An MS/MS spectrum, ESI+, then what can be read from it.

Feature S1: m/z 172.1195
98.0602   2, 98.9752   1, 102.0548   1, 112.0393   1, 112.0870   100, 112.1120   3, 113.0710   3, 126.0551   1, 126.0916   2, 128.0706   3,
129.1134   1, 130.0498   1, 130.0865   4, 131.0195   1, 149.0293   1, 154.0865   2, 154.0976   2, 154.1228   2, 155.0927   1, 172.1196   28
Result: Ion formula probably C6H14N5O+. Confidence 0.64. tR 24 s.
Annotated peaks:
  172.1196 C6H14N5O+ (precursor)
  112.0870 C5H10N3+ (loss of CH4N2O)

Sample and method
Organism listed for the study: Homo sapiens
Acquired on: Q Exactive
Sample: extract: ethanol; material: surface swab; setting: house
Study: Homechem LCMS data
